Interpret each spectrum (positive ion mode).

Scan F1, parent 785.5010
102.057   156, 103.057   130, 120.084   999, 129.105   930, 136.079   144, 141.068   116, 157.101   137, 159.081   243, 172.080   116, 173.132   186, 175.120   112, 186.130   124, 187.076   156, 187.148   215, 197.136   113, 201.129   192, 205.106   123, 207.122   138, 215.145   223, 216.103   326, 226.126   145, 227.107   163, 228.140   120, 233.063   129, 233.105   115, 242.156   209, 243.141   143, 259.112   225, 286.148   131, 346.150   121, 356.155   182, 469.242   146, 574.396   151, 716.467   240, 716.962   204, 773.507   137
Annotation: Low-mass fragments fit 173.132 C13H17+, 157.101 C12H13+. Retention 6.6 min.

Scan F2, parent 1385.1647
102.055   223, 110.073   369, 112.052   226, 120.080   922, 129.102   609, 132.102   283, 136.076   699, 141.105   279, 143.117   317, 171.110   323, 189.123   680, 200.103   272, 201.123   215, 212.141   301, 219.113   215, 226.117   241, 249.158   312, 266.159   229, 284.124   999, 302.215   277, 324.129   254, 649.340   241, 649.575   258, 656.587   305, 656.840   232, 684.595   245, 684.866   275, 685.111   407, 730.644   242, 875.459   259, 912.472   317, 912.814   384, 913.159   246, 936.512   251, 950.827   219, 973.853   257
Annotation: Low-mass fragments fit 120.080 C8H10N+, 102.055 C4H8NO2+. Retention 6.5 min.

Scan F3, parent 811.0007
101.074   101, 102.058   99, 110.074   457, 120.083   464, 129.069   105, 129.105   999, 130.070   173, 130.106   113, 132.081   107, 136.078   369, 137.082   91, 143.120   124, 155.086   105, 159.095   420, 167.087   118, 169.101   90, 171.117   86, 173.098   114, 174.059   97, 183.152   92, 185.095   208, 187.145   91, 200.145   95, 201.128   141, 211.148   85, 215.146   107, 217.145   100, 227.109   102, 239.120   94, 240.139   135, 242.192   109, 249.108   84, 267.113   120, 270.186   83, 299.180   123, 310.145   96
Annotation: Low-mass fragments fit 171.117 C13H15+, 169.101 C13H13+, 155.086 C12H11+, 132.081 C9H10N+, 129.069 C10H9+. Retention 6.5 min.

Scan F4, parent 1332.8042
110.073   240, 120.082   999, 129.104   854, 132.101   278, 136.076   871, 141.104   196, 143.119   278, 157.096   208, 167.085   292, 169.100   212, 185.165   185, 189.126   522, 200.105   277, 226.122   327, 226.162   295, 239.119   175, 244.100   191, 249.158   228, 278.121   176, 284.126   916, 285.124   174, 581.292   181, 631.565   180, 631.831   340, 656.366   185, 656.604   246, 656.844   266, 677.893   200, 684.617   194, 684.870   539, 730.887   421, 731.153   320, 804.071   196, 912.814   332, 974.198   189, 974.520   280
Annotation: Low-mass fragments fit 136.076 C8H10NO+. Retention 6.6 min.

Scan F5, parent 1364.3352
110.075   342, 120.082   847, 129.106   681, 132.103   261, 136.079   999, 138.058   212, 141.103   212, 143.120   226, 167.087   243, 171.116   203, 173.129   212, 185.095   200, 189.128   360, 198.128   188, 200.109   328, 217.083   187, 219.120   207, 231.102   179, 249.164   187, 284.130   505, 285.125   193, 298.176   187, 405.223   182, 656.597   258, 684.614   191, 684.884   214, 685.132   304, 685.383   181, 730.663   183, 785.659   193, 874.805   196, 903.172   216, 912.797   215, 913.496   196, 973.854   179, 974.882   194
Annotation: Low-mass fragments fit 141.103 C7H13N2O+, 132.103 C6H14NO2+. Retention 6.6 min.

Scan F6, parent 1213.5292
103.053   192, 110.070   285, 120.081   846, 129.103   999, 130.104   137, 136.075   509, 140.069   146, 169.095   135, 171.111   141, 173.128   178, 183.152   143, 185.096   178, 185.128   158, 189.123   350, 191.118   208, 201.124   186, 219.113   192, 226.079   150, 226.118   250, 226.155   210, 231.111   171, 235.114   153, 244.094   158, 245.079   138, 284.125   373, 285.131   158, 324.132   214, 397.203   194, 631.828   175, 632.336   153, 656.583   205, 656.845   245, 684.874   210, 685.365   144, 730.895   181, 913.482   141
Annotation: Low-mass fragments fit 120.081 C8H10N+. Retention 6.5 min.

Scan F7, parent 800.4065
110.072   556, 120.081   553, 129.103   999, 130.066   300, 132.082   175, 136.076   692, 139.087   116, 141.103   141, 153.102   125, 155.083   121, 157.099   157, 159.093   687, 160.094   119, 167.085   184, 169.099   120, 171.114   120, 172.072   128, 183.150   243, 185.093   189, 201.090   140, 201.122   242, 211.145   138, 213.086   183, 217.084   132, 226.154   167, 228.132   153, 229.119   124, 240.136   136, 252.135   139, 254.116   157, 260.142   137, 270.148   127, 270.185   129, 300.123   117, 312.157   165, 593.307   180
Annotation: Low-mass fragments fit 141.103 C7H13N2O+, 136.076 C8H10NO+, 120.081 C8H10N+. Retention 6.7 min.

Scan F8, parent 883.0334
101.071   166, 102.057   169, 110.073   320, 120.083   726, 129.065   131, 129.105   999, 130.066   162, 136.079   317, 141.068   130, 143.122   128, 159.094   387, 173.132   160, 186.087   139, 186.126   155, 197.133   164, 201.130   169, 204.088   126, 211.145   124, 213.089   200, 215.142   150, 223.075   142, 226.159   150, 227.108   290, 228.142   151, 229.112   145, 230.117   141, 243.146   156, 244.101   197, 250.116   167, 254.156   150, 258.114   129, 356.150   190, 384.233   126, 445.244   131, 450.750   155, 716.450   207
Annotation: Low-mass fragments fit 173.132 C13H17+, 130.066 C9H8N+, 101.071 C4H9N2O+. Retention 6.5 min.

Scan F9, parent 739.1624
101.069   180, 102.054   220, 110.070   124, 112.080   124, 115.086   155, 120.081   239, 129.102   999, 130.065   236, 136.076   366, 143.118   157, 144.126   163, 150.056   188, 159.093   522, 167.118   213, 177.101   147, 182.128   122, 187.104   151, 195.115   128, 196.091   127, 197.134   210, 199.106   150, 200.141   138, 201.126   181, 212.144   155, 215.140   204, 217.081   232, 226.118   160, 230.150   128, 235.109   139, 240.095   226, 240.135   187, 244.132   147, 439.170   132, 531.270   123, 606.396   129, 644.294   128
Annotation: Low-mass fragments fit 130.065 C9H8N+, 120.081 C8H10N+, 115.086 C5H11N2O+, 102.054 C4H8NO2+, 101.069 C4H9N2O+. Retention 6.5 min.

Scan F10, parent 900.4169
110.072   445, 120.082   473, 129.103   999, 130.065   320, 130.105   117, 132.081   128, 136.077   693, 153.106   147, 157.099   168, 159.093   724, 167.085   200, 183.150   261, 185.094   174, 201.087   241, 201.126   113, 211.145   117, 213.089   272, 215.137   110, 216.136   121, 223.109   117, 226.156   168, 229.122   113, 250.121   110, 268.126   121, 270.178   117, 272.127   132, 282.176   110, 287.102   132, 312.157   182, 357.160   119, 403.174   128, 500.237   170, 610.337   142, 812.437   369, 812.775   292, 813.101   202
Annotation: Low-mass fragments fit 132.081 C9H10N+, 130.065 C9H8N+. Retention 6.7 min.

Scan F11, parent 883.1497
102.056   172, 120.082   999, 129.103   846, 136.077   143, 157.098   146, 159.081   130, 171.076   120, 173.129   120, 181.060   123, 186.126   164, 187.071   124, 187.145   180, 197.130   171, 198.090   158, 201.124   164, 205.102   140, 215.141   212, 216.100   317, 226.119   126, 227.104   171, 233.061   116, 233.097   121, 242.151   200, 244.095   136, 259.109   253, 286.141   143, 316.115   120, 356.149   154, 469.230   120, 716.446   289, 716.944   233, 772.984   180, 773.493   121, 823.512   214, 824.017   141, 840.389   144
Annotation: Low-mass fragments fit 102.056 C4H8NO2+. Retention 6.7 min.

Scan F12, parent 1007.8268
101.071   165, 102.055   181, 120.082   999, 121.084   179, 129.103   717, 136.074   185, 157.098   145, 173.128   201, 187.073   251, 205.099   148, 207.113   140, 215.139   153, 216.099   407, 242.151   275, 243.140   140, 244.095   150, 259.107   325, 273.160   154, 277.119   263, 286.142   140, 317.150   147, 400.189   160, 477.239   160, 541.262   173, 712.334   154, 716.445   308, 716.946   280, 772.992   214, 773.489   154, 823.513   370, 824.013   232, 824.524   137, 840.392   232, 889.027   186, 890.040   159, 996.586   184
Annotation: Low-mass fragments fit 102.055 C4H8NO2+, 101.071 C4H9N2O+. Retention 6.7 min.

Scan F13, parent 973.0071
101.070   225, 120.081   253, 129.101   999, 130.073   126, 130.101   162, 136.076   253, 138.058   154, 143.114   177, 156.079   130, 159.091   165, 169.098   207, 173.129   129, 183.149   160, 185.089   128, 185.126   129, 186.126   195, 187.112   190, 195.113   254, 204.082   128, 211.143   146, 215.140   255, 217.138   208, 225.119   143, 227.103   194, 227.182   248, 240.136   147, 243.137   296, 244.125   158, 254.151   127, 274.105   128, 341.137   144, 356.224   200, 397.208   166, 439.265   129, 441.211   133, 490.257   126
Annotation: Low-mass fragments fit 120.081 C8H10N+, 101.070 C4H9N2O+. Retention 6.4 min.

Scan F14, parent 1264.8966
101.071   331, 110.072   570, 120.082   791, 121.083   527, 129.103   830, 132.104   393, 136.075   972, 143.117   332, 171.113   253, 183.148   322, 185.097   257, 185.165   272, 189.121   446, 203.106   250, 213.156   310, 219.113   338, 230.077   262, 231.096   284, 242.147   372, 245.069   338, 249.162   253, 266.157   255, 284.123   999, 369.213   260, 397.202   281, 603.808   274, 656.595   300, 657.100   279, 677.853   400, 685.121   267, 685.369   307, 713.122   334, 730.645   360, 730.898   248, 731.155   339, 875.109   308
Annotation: Low-mass fragments fit 120.082 C8H10N+, 101.071 C4H9N2O+. Retention 6.5 min.

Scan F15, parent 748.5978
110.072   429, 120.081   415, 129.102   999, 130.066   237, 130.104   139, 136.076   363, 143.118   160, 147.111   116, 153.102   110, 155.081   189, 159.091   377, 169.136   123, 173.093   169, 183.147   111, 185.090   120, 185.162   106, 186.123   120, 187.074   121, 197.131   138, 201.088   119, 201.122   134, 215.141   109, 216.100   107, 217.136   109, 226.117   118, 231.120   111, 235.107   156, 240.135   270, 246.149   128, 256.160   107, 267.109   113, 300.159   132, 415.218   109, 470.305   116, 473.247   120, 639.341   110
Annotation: Low-mass fragments fit 147.111 C6H15N2O2+, 136.076 C8H10NO+, 130.066 C9H8N+, 120.081 C8H10N+. Retention 6.5 min.

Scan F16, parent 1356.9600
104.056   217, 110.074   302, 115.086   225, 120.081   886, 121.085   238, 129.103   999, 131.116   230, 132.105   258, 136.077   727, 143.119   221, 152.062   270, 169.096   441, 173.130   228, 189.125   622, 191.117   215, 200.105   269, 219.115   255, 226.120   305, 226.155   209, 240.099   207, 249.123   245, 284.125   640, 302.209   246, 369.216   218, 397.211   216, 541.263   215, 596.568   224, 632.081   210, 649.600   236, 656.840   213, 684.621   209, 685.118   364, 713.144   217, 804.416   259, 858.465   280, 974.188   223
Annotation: Low-mass fragments fit 120.081 C8H10N+, 115.086 C5H11N2O+. Retention 6.5 min.

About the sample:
Sample origin: Homo sapiens
Acquired on: maXis
Method: aqueous extract, maXis
Material: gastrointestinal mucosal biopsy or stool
Dataset: Human dataset
MassIVE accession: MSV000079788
